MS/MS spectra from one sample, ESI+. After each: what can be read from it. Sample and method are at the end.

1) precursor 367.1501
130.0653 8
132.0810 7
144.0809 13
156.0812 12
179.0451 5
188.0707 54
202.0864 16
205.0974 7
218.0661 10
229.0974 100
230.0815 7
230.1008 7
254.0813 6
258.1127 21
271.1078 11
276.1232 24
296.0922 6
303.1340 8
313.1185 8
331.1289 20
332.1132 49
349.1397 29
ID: Likely 1-beta-D-Glucopyranosyl-L-tryptophan, NC(Cc1cn(C2OC(CO)C(O)C(O)C2O)c2ccccc12)C(=O)O or a close isomer (C17H22N2O7, [M+H]+). Retention time: 1.0 min.
Structure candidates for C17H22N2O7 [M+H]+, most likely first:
  Tryptophan 2-C-mannoside, NC(Cc1c(C2OC(CO)C(O)C(O)C2O)[nH]c2ccccc12)C(=O)O (30%)
  1-beta-D-Glucopyranosyl-L-tryptophan, NC(Cc1cn(C2OC(CO)C(O)C(O)C2O)c2ccccc12)C(=O)O (22%)
  O=C(O)C1Cc2c([nH]c3ccccc23)C(C(O)C(O)C(O)C(O)CO)N1 (3%)
  something else (45%)
Annotated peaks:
  349.1397 = C17H21N2O6+
  332.1132 = C17H18NO6+
  331.1289 = C17H19N2O5+
  313.1185 = C17H17N2O4+
  303.1340 = C16H19N2O4+
  296.0922 = C17H14NO4+
  276.1232 = C15H18NO4+
  271.1078 = C15H15N2O3+
  258.1127 = C15H16NO3+
  254.0813 = C15H12NO3+
  230.0815 = C13H12NO3+
  229.0974 = C13H13N2O2+
  218.0661 = C8H12NO6+
  205.0974 = C11H13N2O2+
  202.0864 = C12H12NO2+
  188.0707 = C11H10NO2+
  179.0451 = C8H7N2O3+
  156.0812 = C11H10N+
  144.0809 = C10H10N+
  132.0810 = C9H10N+
  130.0653 = C9H8N+

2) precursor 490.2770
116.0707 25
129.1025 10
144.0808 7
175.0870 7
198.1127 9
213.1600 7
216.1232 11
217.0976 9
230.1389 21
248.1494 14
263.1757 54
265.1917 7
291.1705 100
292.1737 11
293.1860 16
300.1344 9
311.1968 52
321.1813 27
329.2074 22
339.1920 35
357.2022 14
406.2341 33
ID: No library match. No confident formula. By mass alone: 144.0808 C10H10N+, 129.1025 C6H13N2O+, 116.0707 C5H10NO2+. Retention time: 1.7 min.

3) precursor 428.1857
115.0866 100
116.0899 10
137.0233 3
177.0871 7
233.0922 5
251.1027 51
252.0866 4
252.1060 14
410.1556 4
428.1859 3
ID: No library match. Ranked ion formulas (unconfirmed): C19H30N3O6S+ 0.32. By mass alone: 115.0866 C5H11N2O+. Retention time: 0.6 min.

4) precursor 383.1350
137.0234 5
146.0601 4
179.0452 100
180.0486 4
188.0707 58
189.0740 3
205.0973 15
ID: Ion C19H19N4O5+, likely [M+H]+ of C19H18N4O5; structure open. Retention time: 1.0 min.
Annotated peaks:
  205.0973 = C11H13N2O2+
  188.0707 = C11H10NO2+
  179.0452 = C8H7N2O3+
  146.0601 = C9H8NO+
  137.0234 = C7H5O3+

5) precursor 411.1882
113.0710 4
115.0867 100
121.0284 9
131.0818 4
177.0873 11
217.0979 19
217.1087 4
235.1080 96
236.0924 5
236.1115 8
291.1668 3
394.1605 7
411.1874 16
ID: Ion formula probably C18H27N4O7+. Retention time: 1.3 min.
Annotated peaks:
  411.1874 = C18H27N4O7+ (precursor)
  394.1605 = C18H24N3O7+
  236.0924 = C12H14NO4+
  235.1080 = C12H15N2O3+
  217.0979 = C12H13N2O2+
  177.0873 = C6H13N2O4+
  121.0284 = C7H5O2+
  115.0867 = C5H11N2O+

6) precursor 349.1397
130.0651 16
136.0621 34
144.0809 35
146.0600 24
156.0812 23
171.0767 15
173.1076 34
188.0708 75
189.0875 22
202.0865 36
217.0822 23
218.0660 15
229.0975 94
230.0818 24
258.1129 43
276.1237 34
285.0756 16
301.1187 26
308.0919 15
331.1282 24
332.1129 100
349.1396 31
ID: Ion formula probably C17H21N2O6+. A better scan would help confirm this. Retention time: 0.9 min.
Annotated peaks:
  349.1396 = C17H21N2O6+ (precursor)
  332.1129 = C17H18NO6+
  331.1282 = C17H19N2O5+
  301.1187 = C16H17N2O4+
  285.0756 = C16H13O5+
  276.1237 = C15H18NO4+
  258.1129 = C15H16NO3+
  230.0818 = C13H12NO3+
  229.0975 = C13H13N2O2+
  218.0660 = C8H12NO6+
  217.0822 = C8H13N2O5+
  202.0865 = C12H12NO2+
  189.0875 = C7H13N2O4+
  188.0708 = C11H10NO2+
  173.1076 = C11H13N2+
  171.0767 = C7H11N2O3+
  156.0812 = C11H10N+
  146.0600 = C9H8NO+
  144.0809 = C10H10N+
  130.0651 = C9H8N+

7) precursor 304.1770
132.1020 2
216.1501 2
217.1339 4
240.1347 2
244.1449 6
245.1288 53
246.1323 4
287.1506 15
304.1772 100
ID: Likely N=C(N)NCCCC1NC(=O)C(Cc2ccccc2)NC1=O or a close isomer (C15H21N5O2, [M+H]+). Class: Carboxylic acids and derivatives. Retention time: 0.8 min.
Structure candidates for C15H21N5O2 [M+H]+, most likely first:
  N=C(N)NCCCC1NC(=O)C(Cc2ccccc2)NC1=O (73%)
  something else (27%)
Annotated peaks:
  304.1772 = C15H22N5O2+ (precursor)
  287.1506 = C15H19N4O2+
  245.1288 = C14H17N2O2+
  244.1449 = C14H18N3O+
  217.1339 = C13H17N2O+
  132.1020 = C6H14NO2+

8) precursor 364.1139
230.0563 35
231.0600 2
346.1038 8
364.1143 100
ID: Likely 7,8-Didemethyl-8-hydroxy-5-deazariboflavin, O=c1nc2n(CC(O)C(O)C(O)CO)c3cc(O)ccc3cc-2c(=O)[nH]1 (C16H17N3O7, [M+H]+). Retention time: 1.8 min.
Structure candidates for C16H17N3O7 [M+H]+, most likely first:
  7,8-Didemethyl-8-hydroxy-5-deazariboflavin, O=c1nc2n(CC(O)C(O)C(O)CO)c3cc(O)ccc3cc-2c(=O)[nH]1 (81%)
  something else (19%)
Annotated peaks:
  364.1143 = C16H18N3O7+ (precursor)
  346.1038 = C16H16N3O6+
  230.0563 = C11H8N3O3+ (*n1c2nc(=O)[nH]c(=O)c-2cc2ccc(O)cc21)

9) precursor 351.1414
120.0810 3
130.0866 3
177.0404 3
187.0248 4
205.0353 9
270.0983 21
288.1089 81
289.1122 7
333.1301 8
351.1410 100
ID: Ion formula probably C16H24NaO7+. Another ion of the same compound would help confirm this. Much of the strong signal is not assigned to this ion. Retention time: 1.4 min.

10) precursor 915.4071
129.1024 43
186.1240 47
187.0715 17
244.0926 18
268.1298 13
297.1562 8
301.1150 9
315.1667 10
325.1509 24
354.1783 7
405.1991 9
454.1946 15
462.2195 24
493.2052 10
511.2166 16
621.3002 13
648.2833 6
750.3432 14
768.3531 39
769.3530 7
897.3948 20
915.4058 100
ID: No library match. No confident formula. Losses from the precursor: H2O to 897.3948, C6H10O4 to 769.3530. By mass alone: 129.1024 C6H13N2O+. Retention time: 1.4 min.

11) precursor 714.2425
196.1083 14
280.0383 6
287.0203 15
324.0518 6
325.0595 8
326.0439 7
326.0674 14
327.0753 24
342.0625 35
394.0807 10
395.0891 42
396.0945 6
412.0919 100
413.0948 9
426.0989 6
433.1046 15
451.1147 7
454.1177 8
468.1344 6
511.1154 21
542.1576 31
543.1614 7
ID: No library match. Ranked ion formulas (unconfirmed): C28H44NO20+ 0.16. Retention time: 1.8 min.

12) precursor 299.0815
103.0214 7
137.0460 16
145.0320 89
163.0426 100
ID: [M+H]+ of C11H14N4O4S; a weak lead is 5'-Methylthioinosine, CSCC1OC(n2cnc3c(=O)[nH]cnc32)C(O)C1O or something close to it. Retention time: 1.4 min.
Structure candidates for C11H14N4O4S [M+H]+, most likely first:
  5'-Methylthioinosine, CSCC1OC(n2cnc3c(=O)[nH]cnc32)C(O)C1O (26%)
  CSC1OC(Cn2cnc3c(=O)[nH]cnc32)C(O)C1O (4%)
  CSC1C(O)C(CO)OC1n1cnc2c(=O)[nH]cnc21 (3%)
  something else (67%)
Annotated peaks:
  163.0426 = C6H11O3S+
  145.0320 = C6H9O2S+
  137.0460 = C5H5N4O+
  103.0214 = C4H7OS+

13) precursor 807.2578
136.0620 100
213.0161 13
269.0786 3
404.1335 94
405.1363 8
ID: Ion formula probably C28H45N10O14P2+. Class: Purine nucleotides. Retention time: 1.8 min.
Annotated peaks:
  136.0620 = C5H6N5+

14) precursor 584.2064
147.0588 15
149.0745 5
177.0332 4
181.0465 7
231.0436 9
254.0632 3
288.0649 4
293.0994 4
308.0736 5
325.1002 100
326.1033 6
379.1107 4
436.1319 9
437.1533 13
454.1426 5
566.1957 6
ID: Ion formula probably C21H38N5O10S2+. Retention time: 1.5 min.
Annotated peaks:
  566.1957 = C21H36N5O9S2+
  454.1426 = C15H28N5O7S2+
  149.0745 = C5H13N2OS+
  147.0588 = C5H11N2OS+

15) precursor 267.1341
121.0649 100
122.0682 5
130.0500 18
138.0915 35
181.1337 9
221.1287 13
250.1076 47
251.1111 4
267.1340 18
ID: Likely gamma-glutamyltyramine, NC(CCC(=O)NCCc1ccc(O)cc1)C(=O)O (C13H18N2O4, [M+H]+). Class: Carboxylic acids and derivatives. Retention time: 0.6 min.
Structure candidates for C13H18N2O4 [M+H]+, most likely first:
  gamma-glutamyltyramine, NC(CCC(=O)NCCc1ccc(O)cc1)C(=O)O (71%)
  NC(=O)CCC(NCCc1ccc(O)cc1)C(=O)O (3%)
  something else (26%)
Annotated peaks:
  267.1340 = C13H19N2O4+ (precursor)
  250.1076 = C13H16NO4+
  221.1287 = C12H17N2O2+
  181.1337 = C10H17N2O+
  138.0915 = C8H12NO+ (*NCCc1ccc(O)cc1)
  130.0500 = C5H8NO3+ (*C(=O)CCC(N)C(=O)O)
  121.0649 = C8H9O+ (*CCc1ccc(O)cc1)

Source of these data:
Organism: Streptomyces sp.
Mass spectrometer: Q Exactive
Study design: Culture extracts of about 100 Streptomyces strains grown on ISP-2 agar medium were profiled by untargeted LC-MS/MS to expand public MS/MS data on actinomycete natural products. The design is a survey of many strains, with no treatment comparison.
Sample: material: culture extract; time: 14 days; method: C18 reversed phase, positive mode DDA, Q Exactive; extract: methanol; medium: ISP-2 agar
Dataset: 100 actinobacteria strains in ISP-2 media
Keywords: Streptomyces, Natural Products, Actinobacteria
